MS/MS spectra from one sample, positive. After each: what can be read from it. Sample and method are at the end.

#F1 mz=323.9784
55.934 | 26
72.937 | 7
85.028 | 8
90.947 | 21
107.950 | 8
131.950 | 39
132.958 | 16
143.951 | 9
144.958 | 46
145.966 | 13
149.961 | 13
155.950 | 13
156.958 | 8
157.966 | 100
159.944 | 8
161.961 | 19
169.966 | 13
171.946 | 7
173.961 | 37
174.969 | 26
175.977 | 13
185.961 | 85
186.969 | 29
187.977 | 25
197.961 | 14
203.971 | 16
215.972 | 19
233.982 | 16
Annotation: Likely inorganic or metal-containing ion.

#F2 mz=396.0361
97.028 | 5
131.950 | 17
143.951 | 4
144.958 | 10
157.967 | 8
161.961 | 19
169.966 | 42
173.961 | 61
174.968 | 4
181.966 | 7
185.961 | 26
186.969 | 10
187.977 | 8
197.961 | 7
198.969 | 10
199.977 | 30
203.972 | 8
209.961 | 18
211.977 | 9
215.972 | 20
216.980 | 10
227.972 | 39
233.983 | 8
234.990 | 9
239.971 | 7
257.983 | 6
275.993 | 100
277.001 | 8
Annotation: Likely inorganic or metal-containing ion.

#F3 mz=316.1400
116.071 | 1
118.086 | 5 C5H12NO2+
127.039 | 1
128.951 | 2
130.050 | 4
130.967 | 1
133.061 | 1
138.055 | 100 C7H8NO2+
139.058 | 7
145.050 | 1
146.081 | 5 C6H12NO3+
146.118 | 1
148.061 | 13 C5H10NO4+
152.071 | 12 C8H10NO2+
158.962 | 2
160.097 | 1
187.108 | 1
202.952 | 3
203.053 | 1
233.983 | 1
240.072 | 1
261.037 | 1
305.968 | 3
316.140 | 7 C14H22NO7+ precursor
Annotation: [M+H]+ of C14H21NO7; best candidate, uncertain: OCC(O)C(O)C(O)C(O)C1NCCc2cc(O)c(O)cc21. A better scan would help confirm this.
Candidates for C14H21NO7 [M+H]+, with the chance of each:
- OCC(O)C(O)C(O)C(O)C1NCCc2cc(O)c(O)cc21 (0.51)
- other (0.49)

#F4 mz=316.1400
57.034 | 8 C3H5O+
61.028 | 14 C2H5O2+
85.028 | 30 C4H5O2+
97.028 | 8 C5H5O2+
103.039 | 14 C4H7O3+
137.060 | 70 C8H9O2+
143.049 | 8 C10H7O+
149.060 | 48 C9H9O2+
151.075 | 65 C9H11O2+
161.060 | 49 C10H9O2+
164.071 | 36 C9H10NO2+
175.076 | 22 C11H11O2+
178.087 | 100 C10H12NO2+
179.071 | 76 C10H11O3+
185.060 | 12 C12H9O2+
190.087 | 8 C11H12NO2+
191.071 | 15 C11H11O3+
196.097 | 17 C10H14NO3+
199.076 | 9 C13H11O2+
202.087 | 9
203.071 | 17 C12H11O3+
218.082 | 12
220.097 | 23 C12H14NO3+ loss of C2H8O4
221.081 | 9 C12H13O4+ loss of C2H9NO3
262.108 | 10 C14H16NO4+ loss of 3 H2O
280.118 | 16
298.129 | 10
316.139 | 40 C14H22NO7+ precursor
Annotation: [M+H]+ of C14H21NO7; best candidate, uncertain: OCC(O)C(O)C(O)C(O)C1NCCc2cc(O)c(O)cc21.
Candidates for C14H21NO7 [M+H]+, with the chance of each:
- OCC(O)C(O)C(O)C(O)C1NCCc2cc(O)c(O)cc21 (0.56)
- other (0.44)

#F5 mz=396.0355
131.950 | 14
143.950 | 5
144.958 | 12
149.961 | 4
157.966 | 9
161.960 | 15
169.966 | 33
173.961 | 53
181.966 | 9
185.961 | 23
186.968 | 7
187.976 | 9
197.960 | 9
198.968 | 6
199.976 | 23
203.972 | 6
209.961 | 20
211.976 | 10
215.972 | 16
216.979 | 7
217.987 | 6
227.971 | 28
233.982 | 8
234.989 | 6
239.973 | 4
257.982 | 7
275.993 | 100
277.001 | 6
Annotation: Likely inorganic or metal-containing ion.

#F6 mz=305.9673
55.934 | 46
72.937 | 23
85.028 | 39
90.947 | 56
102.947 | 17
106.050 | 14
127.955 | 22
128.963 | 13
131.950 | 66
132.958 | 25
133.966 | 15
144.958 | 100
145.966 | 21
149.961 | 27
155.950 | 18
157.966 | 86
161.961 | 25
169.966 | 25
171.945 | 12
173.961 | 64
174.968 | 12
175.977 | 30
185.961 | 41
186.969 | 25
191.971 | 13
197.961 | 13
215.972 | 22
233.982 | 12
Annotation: Likely inorganic or metal-containing ion.

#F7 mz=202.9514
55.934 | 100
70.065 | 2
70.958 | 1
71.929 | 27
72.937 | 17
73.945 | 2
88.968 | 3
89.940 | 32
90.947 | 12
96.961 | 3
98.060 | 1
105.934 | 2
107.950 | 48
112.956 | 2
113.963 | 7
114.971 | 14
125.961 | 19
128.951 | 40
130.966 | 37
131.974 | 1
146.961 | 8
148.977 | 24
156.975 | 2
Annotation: Likely inorganic or metal-containing ion.

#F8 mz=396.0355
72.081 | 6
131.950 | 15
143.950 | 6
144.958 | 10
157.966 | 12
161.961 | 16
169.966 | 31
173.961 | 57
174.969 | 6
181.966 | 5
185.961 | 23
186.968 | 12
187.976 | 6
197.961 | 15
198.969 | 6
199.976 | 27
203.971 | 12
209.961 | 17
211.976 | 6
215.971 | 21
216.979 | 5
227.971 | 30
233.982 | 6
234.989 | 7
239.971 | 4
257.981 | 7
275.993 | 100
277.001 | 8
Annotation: Likely inorganic or metal-containing ion.
